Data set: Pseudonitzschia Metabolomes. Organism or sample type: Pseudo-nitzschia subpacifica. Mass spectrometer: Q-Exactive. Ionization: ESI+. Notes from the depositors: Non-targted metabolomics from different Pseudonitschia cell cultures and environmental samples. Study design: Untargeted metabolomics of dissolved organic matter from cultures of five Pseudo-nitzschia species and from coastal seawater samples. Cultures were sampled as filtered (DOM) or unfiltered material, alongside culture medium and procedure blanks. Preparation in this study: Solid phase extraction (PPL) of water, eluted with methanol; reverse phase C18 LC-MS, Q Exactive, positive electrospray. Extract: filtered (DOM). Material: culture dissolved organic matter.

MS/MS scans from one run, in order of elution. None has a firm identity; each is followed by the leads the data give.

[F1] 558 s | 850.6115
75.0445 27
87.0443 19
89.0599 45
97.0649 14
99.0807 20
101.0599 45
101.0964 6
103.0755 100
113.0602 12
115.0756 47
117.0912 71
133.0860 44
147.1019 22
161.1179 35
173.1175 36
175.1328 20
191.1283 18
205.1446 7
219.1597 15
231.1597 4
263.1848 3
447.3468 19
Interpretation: Best ion formula, uncertain: C41H88NO16+. Confidence 0.64.
Peak assignments: m/z 75.0445 C3H7O2+; m/z 87.0443 C4H7O2+; m/z 89.0599 C4H9O2+; m/z 97.0649 C6H9O+; m/z 99.0807 C6H11O+; m/z 101.0599 C5H9O2+; m/z 101.0964 C6H13O+; m/z 103.0755 C5H11O2+; m/z 113.0602 C6H9O2+; m/z 115.0756 C6H11O2+; m/z 117.0912 C6H13O2+; m/z 133.0860 C6H13O3+; m/z 147.1019 C7H15O3+; m/z 161.1179 C8H17O3+; m/z 173.1175 C9H17O3+; m/z 175.1328 C9H19O3+; m/z 191.1283 C9H19O4+; m/z 205.1446 C10H21O4+; m/z 219.1597 C11H23O4+; m/z 447.3468 C28H47O4+

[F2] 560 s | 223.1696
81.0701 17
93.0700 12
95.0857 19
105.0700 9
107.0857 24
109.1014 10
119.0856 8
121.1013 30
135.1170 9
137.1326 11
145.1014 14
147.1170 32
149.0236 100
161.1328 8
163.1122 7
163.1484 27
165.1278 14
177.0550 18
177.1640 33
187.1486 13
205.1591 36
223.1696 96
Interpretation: Composition C14H23O2+; not identified further. Confidence 1.00.
Peak assignments: m/z 81.0701 C6H9+; m/z 93.0700 C7H9+; m/z 95.0857 C7H11+; m/z 105.0700 C8H9+; m/z 107.0857 C8H11+; m/z 109.1014 C8H13+; m/z 119.0856 C9H11+; m/z 121.1013 C9H13+; m/z 135.1170 C10H15+ (C4H8O2 lost); m/z 137.1326 C10H17+ (C4H6O2 lost); m/z 145.1014 C11H13+ (C3H10O2 lost); m/z 147.1170 C11H15+ (C3H8O2 lost); m/z 161.1328 C12H17+ (C2H6O2 lost); m/z 163.1122 C11H15O+ (C3H8O lost); m/z 163.1484 C12H19+ (C2H4O2 lost); m/z 165.1278 C11H17O+ (C3H6O lost); m/z 177.1640 C13H21+ (CH2O2 lost); m/z 187.1486 C14H19+ (2 H2O lost); m/z 205.1591 C14H21O+ (H2O lost); m/z 223.1696 precursor

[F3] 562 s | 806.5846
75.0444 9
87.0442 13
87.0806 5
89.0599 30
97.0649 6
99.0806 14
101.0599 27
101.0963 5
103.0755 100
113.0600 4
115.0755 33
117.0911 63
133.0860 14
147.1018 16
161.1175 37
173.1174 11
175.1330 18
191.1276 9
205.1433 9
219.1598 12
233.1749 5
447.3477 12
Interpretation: Best ion formula, uncertain: C39H84NO15+. Confidence 0.65.
Peak assignments: m/z 75.0444 C3H7O2+; m/z 87.0442 C4H7O2+; m/z 87.0806 C5H11O+; m/z 89.0599 C4H9O2+; m/z 97.0649 C6H9O+; m/z 99.0806 C6H11O+; m/z 101.0599 C5H9O2+; m/z 101.0963 C6H13O+; m/z 103.0755 C5H11O2+; m/z 113.0600 C6H9O2+; m/z 115.0755 C6H11O2+; m/z 117.0911 C6H13O2+; m/z 133.0860 C6H13O3+; m/z 147.1018 C7H15O3+; m/z 161.1175 C8H17O3+; m/z 173.1174 C9H17O3+; m/z 175.1330 C9H19O3+; m/z 191.1276 C9H19O4+; m/z 205.1433 C10H21O4+; m/z 219.1598 C11H23O4+; m/z 233.1749 C12H25O4+

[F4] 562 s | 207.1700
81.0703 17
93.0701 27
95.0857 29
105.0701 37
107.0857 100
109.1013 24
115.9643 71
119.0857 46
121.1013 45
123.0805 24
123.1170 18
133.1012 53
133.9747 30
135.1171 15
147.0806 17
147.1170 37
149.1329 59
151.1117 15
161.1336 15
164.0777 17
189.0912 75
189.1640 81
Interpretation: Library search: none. No confident formula.

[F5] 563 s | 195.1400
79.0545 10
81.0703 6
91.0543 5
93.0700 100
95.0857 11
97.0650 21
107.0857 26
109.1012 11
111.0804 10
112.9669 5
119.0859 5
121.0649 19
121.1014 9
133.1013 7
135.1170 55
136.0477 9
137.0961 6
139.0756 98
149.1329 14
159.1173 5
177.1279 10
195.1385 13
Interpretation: Likely formula C12H18O2 ([M+H]+, ion C12H19O2+). Confidence 0.74.
Peak assignments: m/z 79.0545 C6H7+; m/z 81.0703 C6H9+; m/z 91.0543 C7H7+; m/z 93.0700 C7H9+; m/z 95.0857 C7H11+; m/z 97.0650 C6H9O+ (C6H10O lost); m/z 107.0857 C8H11+ (C4H8O2 lost); m/z 109.1012 C8H13+ (C4H6O2 lost); m/z 111.0804 C7H11O+ (C5H8O lost); m/z 119.0859 C9H11+ (C3H8O2 lost); m/z 121.0649 C8H9O+ (C4H10O lost); m/z 121.1014 C9H13+ (C3H6O2 lost); m/z 133.1013 C10H13+ (C2H6O2 lost); m/z 135.1170 C10H15+ (C2H4O2 lost); m/z 137.0961 C9H13O+ (C3H6O lost); m/z 139.0756 C8H11O2+ (C4H8 lost); m/z 149.1329 C11H17+ (CH2O2 lost); m/z 159.1173 C12H15+ (2 H2O lost); m/z 177.1279 C12H17O+ (H2O lost); m/z 195.1385 precursor

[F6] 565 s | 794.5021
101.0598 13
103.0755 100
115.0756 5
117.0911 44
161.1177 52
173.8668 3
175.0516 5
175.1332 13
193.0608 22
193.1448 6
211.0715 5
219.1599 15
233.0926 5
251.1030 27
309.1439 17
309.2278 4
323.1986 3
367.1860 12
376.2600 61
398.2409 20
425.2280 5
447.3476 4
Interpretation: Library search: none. No confident formula. Low-mass fragments fit 161.1177 C8H17O3+, 117.0911 C6H13O2+, 115.0756 C6H11O2+, 103.0755 C5H11O2+, 101.0598 C5H9O2+.

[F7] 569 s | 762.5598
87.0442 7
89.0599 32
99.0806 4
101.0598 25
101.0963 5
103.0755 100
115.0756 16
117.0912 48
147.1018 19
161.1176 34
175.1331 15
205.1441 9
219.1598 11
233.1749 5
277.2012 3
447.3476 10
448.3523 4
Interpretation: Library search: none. No confident formula. Low-mass fragments fit 161.1176 C8H17O3+, 147.1018 C7H15O3+, 117.0912 C6H13O2+, 115.0756 C6H11O2+, 103.0755 C5H11O2+, 101.0598 C5H9O2+, 89.0599 C4H9O2+, 87.0442 C4H7O2+. Commonly read as 89.0599 (polyethylene glycol unit), though other structures fit.

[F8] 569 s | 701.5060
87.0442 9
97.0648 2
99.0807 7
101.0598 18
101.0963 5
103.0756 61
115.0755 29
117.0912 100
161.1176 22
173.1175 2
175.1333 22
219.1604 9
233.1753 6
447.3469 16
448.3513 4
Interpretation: Likely formula C35H72O13 ([M+H]+, ion C35H73O13+). Confidence 0.87.
Peak assignments: m/z 87.0442 C4H7O2+; m/z 99.0807 C6H11O+; m/z 101.0598 C5H9O2+; m/z 101.0963 C6H13O+; m/z 103.0756 C5H11O2+; m/z 115.0755 C6H11O2+; m/z 117.0912 C6H13O2+; m/z 161.1176 C8H17O3+; m/z 175.1333 C9H19O3+; m/z 219.1604 C11H23O4+; m/z 233.1753 C12H25O4+
Candidates for C35H72O13 [M+H]+, with the chance of each: 0.13 CC(O)COC(C)COC(C)COC(C)COC(C)COC(C)COC(C)COC(C)COC(C)COC(C)COC(C)COCCO (in silico); 0.08 CC(CO)OCC(C)OCC(C)OCC(C)OCC(C)OCC(C)OCC(C)OCC(C)OCC(C)OCC(C)OCC(C)OCCO (in silico); 0.79 something else

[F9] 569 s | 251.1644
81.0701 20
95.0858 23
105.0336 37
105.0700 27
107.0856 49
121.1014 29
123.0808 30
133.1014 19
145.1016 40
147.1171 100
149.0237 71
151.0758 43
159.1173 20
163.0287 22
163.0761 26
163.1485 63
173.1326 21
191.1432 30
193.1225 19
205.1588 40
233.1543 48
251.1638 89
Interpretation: Likely formula C15H22O3 ([M+H]+, ion C15H23O3+). Confidence 0.86.
Peak assignments: m/z 81.0701 C6H9+; m/z 95.0858 C7H11+; m/z 105.0336 C7H5O+; m/z 105.0700 C8H9+; m/z 107.0856 C8H11+; m/z 121.1014 C9H13+; m/z 123.0808 C8H11O+; m/z 133.1014 C10H13+; m/z 145.1016 C11H13+; m/z 147.1171 C11H15+; m/z 151.0758 C9H11O2+; m/z 159.1173 C12H15+ (C3H8O3 lost); m/z 163.0761 C10H11O2+ (C5H12O lost); m/z 163.1485 C12H19+ (C3H4O3 lost); m/z 173.1326 C13H17+ (C2H6O3 lost); m/z 191.1432 C13H19O+ (C2H4O2 lost); m/z 193.1225 C12H17O2+ (C3H6O lost); m/z 205.1588 C14H21O+ (CH2O2 lost); m/z 233.1543 C15H21O2+ (H2O lost); m/z 251.1638 precursor

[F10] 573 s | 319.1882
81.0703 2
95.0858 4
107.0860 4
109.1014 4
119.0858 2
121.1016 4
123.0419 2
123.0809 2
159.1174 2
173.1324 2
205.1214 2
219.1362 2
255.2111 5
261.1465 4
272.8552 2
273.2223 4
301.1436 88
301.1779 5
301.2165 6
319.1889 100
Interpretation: Likely formula C17H28O4 ([M+Na]+, ion C17H28NaO4+).

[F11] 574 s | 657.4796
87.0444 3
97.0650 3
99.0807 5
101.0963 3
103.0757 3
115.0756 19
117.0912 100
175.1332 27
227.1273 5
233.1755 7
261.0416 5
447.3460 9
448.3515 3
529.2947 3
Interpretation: [M+H]+ of C33H68O12, probably PPG (11), CC(O)COC(C)COC(C)COC(C)COC(C)COC(C)COC(C)COC(C)COC(C)COC(C)COC(C)CO. Class: Organooxygen compounds. Confidence 0.88.
Peak assignments: m/z 99.0807 C6H11O+; m/z 115.0756 C6H11O2+; m/z 117.0912 C6H13O2+; m/z 175.1332 C9H19O3+; m/z 227.1273 C12H19O4+; m/z 233.1755 C12H25O4+
Candidates for C33H68O12 [M+H]+, with the chance of each: 0.88 PPG (11), CC(O)COC(C)COC(C)COC(C)COC(C)COC(C)COC(C)COC(C)COC(C)COC(C)COC(C)CO; 0.12 something else

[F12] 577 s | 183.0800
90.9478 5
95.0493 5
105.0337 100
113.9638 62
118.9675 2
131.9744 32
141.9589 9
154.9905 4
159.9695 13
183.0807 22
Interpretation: [M+H]+ of C13H10O, probably Benzophenone, O=C(c1ccccc1)c1ccccc1.

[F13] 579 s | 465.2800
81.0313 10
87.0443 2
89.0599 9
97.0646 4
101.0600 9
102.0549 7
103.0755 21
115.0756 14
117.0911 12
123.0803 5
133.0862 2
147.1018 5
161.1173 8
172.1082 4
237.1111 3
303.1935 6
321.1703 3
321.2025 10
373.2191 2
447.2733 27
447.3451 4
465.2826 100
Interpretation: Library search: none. No confident formula. Low-mass fragments fit 172.1082 C7H14N3O2+, 161.1173 C8H17O3+, 147.1018 C7H15O3+, 133.0862 C6H13O3+, 123.0803 C8H11O+, 117.0911 C6H13O2+, 115.0756 C6H11O2+, 103.0755 C5H11O2+, 102.0549 C4H8NO2+, 101.0600 C5H9O2+, 97.0646 C6H9O+, 89.0599 C4H9O2+, 87.0443 C4H7O2+. Commonly read as 89.0599 (polyethylene glycol unit), though other structures fit.

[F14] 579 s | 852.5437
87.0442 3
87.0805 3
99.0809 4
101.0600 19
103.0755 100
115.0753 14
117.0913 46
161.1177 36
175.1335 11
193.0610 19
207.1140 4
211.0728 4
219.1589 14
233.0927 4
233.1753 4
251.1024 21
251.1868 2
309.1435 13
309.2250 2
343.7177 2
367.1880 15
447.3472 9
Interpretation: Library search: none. No confident formula. Low-mass fragments fit 161.1177 C8H17O3+, 117.0913 C6H13O2+, 115.0753 C6H11O2+, 103.0755 C5H11O2+, 101.0600 C5H9O2+.

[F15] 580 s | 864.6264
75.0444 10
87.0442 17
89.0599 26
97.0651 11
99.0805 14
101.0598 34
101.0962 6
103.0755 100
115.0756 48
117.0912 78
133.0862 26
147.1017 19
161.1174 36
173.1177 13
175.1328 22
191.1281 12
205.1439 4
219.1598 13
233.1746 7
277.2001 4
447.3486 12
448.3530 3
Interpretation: Likely formula C42H86O16 ([M+NH4]+, ion C42H90NO16+). Confidence 0.79.
Peak assignments: m/z 75.0444 C3H7O2+; m/z 87.0442 C4H7O2+; m/z 89.0599 C4H9O2+; m/z 97.0651 C6H9O+; m/z 99.0805 C6H11O+; m/z 101.0598 C5H9O2+; m/z 101.0962 C6H13O+; m/z 103.0755 C5H11O2+; m/z 115.0756 C6H11O2+; m/z 117.0912 C6H13O2+; m/z 133.0862 C6H13O3+; m/z 147.1017 C7H15O3+; m/z 161.1174 C8H17O3+; m/z 173.1177 C9H17O3+; m/z 175.1328 C9H19O3+; m/z 191.1281 C9H19O4+; m/z 219.1598 C11H23O4+; m/z 233.1746 C12H25O4+; m/z 447.3486 C28H47O4+

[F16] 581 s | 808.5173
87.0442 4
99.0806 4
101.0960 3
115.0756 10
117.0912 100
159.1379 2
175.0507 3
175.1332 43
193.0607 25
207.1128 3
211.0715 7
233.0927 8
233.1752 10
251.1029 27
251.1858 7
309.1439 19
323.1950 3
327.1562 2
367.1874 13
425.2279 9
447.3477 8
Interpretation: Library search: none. No confident formula. Low-mass fragments fit 117.0912 C6H13O2+, 115.0756 C6H11O2+.

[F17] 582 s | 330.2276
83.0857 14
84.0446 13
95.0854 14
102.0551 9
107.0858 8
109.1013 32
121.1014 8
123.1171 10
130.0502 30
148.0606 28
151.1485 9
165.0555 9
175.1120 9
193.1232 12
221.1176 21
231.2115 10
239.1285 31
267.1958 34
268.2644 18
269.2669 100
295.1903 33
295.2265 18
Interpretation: Best ion formula, uncertain: C17H32NO5+.

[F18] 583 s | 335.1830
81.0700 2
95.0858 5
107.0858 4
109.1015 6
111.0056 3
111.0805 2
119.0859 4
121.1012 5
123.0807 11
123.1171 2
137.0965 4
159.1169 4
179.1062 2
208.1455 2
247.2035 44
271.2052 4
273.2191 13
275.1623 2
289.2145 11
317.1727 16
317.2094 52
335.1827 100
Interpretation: Likely formula C17H28O5 ([M+Na]+, ion C17H28NaO5+). Confidence 0.82.
Peak assignments: m/z 81.0700 C6H9+; m/z 95.0858 C7H11+; m/z 107.0858 C8H11+; m/z 109.1015 C8H13+; m/z 111.0056 C3H4NaO3+; m/z 111.0805 C7H11O+; m/z 119.0859 C9H11+; m/z 121.1012 C9H13+; m/z 123.0807 C8H11O+; m/z 123.1171 C9H15+; m/z 137.0965 C9H13O+; m/z 159.1169 C12H15+; m/z 179.1062 C11H15O2+; m/z 247.2035 C15H28NaO+ (C2O4 lost); m/z 275.1623 C15H24NaO3+ (C2H4O2 lost); m/z 317.1727 C17H26NaO4+ (H2O lost); m/z 335.1827 precursor

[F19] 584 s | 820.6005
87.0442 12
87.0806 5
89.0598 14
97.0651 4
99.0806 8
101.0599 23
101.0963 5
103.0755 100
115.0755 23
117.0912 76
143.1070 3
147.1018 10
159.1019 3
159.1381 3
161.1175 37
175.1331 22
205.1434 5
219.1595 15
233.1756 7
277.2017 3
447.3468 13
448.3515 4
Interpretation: Best ion formula, uncertain: C40H86NO15+. Confidence 0.53.
Peak assignments: m/z 87.0442 C4H7O2+; m/z 87.0806 C5H11O+; m/z 89.0598 C4H9O2+; m/z 97.0651 C6H9O+; m/z 99.0806 C6H11O+; m/z 101.0599 C5H9O2+; m/z 101.0963 C6H13O+; m/z 103.0755 C5H11O2+; m/z 115.0755 C6H11O2+; m/z 117.0912 C6H13O2+; m/z 147.1018 C7H15O3+; m/z 161.1175 C8H17O3+; m/z 175.1331 C9H19O3+; m/z 205.1434 C10H21O4+; m/z 219.1595 C11H23O4+; m/z 233.1756 C12H25O4+; m/z 447.3468 C28H47O4+
Candidates for C40H82O15 [M+NH4]+, with the chance of each: 0.10 CC(CO)OCC(C)OCC(C)OCC(C)OCC(C)OCC(C)OCC(C)OCC(C)OCC(C)OCC(C)OCC(C)OCC(C)OCCOCCO (in silico); 0.90 something else

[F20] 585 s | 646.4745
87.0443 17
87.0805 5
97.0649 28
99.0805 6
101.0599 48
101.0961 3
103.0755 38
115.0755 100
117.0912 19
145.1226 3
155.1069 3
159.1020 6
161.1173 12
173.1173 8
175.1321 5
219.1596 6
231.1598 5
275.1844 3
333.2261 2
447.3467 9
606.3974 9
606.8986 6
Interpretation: Likely formula C31H64O12 ([M+NH4]+, ion C31H68NO12+). Confidence 0.77.
Peak assignments: m/z 87.0443 C4H7O2+; m/z 87.0805 C5H11O+; m/z 97.0649 C6H9O+; m/z 99.0805 C6H11O+; m/z 101.0599 C5H9O2+; m/z 103.0755 C5H11O2+; m/z 115.0755 C6H11O2+; m/z 117.0912 C6H13O2+; m/z 159.1020 C8H15O3+; m/z 161.1173 C8H17O3+; m/z 173.1173 C9H17O3+; m/z 219.1596 C11H23O4+; m/z 231.1598 C12H23O4+

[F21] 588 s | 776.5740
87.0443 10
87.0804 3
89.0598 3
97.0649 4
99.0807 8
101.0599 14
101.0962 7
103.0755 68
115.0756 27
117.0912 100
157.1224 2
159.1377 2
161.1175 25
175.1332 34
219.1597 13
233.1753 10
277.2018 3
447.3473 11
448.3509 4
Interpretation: Likely formula C38H78O14 ([M+NH4]+, ion C38H82NO14+). Confidence 0.78.
Peak assignments: m/z 87.0443 C4H7O2+; m/z 99.0807 C6H11O+; m/z 101.0599 C5H9O2+; m/z 101.0962 C6H13O+; m/z 103.0755 C5H11O2+; m/z 115.0756 C6H11O2+; m/z 117.0912 C6H13O2+; m/z 161.1175 C8H17O3+; m/z 175.1332 C9H19O3+; m/z 219.1597 C11H23O4+; m/z 233.1753 C12H25O4+
Candidates for C38H78O14 [M+NH4]+, with the chance of each: 0.13 CCOCC(O)COC(C)COC(C)COC(C)COC(C)COC(C)COC(C)COC(C)COC(C)COC(C)COC(C)COC(C)CO; 0.08 CC(O)COC(C)COC(C)COC(C)COC(C)COC(C)COC(C)COC(C)COC(C)COC(C)COC(C)COC(C)COCCO (in silico); 0.06 CC(CO)OCC(C)OCC(C)OCC(C)OCC(C)OCC(C)OCC(C)OCC(C)OCC(C)OCC(C)OCC(C)OCC(C)OCCO (in silico); 0.73 something else

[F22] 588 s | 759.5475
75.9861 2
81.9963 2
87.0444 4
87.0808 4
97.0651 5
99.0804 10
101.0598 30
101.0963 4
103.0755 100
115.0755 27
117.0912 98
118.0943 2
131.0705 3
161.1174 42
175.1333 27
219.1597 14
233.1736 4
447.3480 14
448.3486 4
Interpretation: Best ion formula, uncertain: C38H79O14+. This ion alone may not settle the call. Confidence 0.71.
Peak assignments: m/z 87.0808 C5H11O+; m/z 97.0651 C6H9O+; m/z 99.0804 C6H11O+; m/z 101.0598 C5H9O2+; m/z 101.0963 C6H13O+; m/z 103.0755 C5H11O2+; m/z 115.0755 C6H11O2+; m/z 117.0912 C6H13O2+; m/z 161.1174 C8H17O3+; m/z 175.1333 C9H19O3+; m/z 219.1597 C11H23O4+
